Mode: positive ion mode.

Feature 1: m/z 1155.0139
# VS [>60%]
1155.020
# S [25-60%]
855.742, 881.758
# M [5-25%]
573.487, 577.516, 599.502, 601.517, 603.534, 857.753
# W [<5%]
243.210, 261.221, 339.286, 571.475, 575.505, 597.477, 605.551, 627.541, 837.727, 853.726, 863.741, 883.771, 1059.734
Tentatively CCCCCC=CCC=CCCCCCCCC(=O)OCC(COC(=O)CCCCCCCC=CCC=CCCCCC)OC(=O)CCCCCC(CCCCCCCCCCC)OC(=O)CCCCCCCCCCCCCCC or a related isomer (C73H132O8, [M+NH4]+). Retention 11.2 min.

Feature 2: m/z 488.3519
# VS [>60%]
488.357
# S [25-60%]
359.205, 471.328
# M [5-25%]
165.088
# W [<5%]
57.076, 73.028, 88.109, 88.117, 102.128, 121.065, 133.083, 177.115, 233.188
Mass differences fit NH3 to 471.328. By mass alone: 121.065 C8H9O+, 102.128 C6H16N+, 73.028 C3H5O2+. No confident formula. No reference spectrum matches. Retention 11.2 min.

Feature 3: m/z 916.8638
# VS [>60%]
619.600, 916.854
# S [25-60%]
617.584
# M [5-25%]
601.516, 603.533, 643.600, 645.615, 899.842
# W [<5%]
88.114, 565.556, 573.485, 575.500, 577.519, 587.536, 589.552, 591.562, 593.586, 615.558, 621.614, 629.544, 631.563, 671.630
Ion formula probably C59H114NO5+. Retention 11.2 min.
Peaks:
- 577.519: C37H69O4+
- 603.533: C39H71O4+
- 617.584: C41H77O3+
- 619.600: C41H79O3+
- 631.563: C41H75O4+
- 643.600: C43H79O3+
- 645.615: C43H81O3+
- 899.842: C59H111O5+ loss of NH3

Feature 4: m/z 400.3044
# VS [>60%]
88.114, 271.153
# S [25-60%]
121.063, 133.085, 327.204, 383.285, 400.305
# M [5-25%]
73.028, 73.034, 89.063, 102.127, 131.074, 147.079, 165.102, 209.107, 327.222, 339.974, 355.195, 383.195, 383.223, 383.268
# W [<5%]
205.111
Ion formula probably C22H42NO5+. The call may need more than this one scan. Retention 11.3 min.

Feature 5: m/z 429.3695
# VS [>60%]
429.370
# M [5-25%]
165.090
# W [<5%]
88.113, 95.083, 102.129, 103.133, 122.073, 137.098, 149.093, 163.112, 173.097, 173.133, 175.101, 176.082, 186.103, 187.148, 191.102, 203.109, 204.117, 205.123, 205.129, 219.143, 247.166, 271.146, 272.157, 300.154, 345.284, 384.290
By mass alone: 173.133 C13H17+, 163.112 C11H15O+. No confident formula. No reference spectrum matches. Retention 11.3 min.

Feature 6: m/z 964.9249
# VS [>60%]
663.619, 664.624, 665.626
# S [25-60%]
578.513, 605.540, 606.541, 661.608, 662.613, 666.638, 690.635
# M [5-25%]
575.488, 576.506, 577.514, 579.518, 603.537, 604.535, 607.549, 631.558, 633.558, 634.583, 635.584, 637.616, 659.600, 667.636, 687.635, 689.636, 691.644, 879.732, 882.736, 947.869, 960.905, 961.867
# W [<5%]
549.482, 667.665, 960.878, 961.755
Ion formula probably C61H122NO6+. Retention 11.3 min.

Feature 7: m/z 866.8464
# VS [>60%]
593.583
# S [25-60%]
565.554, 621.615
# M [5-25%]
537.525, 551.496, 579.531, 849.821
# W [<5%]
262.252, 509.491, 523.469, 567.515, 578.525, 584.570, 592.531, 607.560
Ion formula probably C55H112NO5+. A better scan would help confirm this. Retention 11.4 min.

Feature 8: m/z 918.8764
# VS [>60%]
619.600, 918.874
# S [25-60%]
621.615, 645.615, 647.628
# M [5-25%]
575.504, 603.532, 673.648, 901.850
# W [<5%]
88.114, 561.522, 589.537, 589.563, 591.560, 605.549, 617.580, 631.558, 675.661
No confident formula. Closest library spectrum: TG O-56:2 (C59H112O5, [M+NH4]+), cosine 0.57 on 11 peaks; too weak to name it. Retention 11.5 min.

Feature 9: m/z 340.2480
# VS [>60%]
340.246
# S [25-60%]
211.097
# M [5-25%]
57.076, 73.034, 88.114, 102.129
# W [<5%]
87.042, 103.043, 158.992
Ion formula probably C19H34NO4+. A better scan would help confirm this. Retention 11.5 min.

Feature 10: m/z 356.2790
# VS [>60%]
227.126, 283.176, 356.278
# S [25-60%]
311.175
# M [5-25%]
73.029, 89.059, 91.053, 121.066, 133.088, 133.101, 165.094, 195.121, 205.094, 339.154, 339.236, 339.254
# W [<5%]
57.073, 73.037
Ion formula probably C20H38NO4+. The call may need more than this one scan. Retention 11.5 min.

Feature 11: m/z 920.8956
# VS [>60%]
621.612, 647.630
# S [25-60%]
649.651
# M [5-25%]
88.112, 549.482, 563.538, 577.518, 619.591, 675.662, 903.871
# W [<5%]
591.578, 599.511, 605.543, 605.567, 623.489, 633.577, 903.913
Mass differences fit NH3 to 903.871. By mass alone: 88.112 C5H14N+. No confident formula. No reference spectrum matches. Retention 11.7 min.

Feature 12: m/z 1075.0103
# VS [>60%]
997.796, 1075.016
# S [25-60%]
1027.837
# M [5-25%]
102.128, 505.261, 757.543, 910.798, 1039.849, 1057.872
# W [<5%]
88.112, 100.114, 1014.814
By mass alone: 102.128 C6H16N+, 88.112 C5H14N+. No confident formula. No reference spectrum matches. Retention 11.8 min.

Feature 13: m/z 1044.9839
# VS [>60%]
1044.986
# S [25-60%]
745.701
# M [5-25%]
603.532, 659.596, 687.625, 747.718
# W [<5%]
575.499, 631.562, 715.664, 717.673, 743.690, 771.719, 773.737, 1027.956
Ion formula C67H130NO6+; adduct and structure open. Retention 12.2 min.

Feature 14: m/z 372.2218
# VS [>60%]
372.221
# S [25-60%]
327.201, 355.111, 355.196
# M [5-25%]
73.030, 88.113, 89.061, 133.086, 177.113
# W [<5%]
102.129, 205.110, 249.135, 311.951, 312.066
Ion C15H34NO9+, likely [M+NH4]+ of C15H30O9; structure open. Retention 12.8 min.
Ranked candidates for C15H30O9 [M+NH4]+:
- 0.22 O=COCCOCCOCCOCCOCCOCCOCCO (in silico)
- 0.78 other
Peaks:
- 133.086: C6H13O3+
- 177.113: C8H17O4+
- 327.201: C14H31O8+ loss of CH3NO
- 355.196: C15H31O9+ loss of NH3
- 372.221: precursor

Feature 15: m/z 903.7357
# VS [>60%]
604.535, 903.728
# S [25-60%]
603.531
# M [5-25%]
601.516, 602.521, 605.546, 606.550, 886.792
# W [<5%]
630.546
Ion formula C57H100NaO6+; adduct and structure open. This ion alone may not settle the call. Retention 13.5 min.

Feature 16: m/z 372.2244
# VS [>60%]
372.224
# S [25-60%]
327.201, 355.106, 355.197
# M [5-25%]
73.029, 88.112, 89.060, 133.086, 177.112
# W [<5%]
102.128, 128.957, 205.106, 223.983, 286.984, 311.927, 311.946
By mass alone: 133.086 C6H13O3+, 89.060 C4H9O2+, 88.112 C5H14N+. Possible markers: 133.086 (polyethylene glycol unit), 89.060 (polyethylene glycol unit). No confident formula. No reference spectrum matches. Retention 14.4 min.

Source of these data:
Species: Homo sapiens
Sample: material: subcutaneous adipose tissue; method: QTOF positive mode; treatment: one hour after acute exercise
Dataset: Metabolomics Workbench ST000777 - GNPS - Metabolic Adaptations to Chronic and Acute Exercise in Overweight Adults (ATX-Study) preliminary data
